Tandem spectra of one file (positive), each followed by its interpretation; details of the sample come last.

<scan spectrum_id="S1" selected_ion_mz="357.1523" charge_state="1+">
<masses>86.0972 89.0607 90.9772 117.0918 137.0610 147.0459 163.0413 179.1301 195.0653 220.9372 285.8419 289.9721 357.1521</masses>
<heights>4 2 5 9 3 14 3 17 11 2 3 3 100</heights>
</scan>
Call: By mass alone: 117.0918 C6H13O2+, 86.0972 C5H12N+. Formula: undetermined. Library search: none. RT = 1.4 min

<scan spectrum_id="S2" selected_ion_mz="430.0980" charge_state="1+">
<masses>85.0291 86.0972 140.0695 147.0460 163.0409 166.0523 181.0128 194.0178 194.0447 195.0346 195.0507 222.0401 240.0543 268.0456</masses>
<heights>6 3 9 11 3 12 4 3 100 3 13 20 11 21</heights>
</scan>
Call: Likely formula C17H19NO12 ([M+H]+, ion C17H20NO12+). RT = 1.5 min.
Assigned peaks: 85.0291 C4H5O2+; 181.0128 C8H5O5+; 194.0447 C9H8NO4+; 222.0401 C10H8NO5+; 268.0456 C11H10NO7+

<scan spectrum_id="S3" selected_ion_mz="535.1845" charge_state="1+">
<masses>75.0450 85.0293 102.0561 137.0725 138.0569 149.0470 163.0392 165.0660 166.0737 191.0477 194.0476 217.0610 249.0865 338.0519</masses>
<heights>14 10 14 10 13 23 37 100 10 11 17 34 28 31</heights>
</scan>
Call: By mass alone: 85.0293 C4H5O2+, 75.0450 C3H7O2+. Formula: undetermined. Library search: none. RT = 1.6 min

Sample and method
Source: Zea mays with Bacillus subtilis
Instrument: Q-Exactive
Study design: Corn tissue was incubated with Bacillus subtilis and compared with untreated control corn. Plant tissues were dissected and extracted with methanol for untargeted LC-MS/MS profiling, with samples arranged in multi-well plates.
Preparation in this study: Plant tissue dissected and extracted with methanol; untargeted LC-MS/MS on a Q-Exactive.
Material: corn plant tissue
Extract: methanol
Treatment: Bacillus subtilis inoculation
Data set: Corn-Bacillus Interaction V
MassIVE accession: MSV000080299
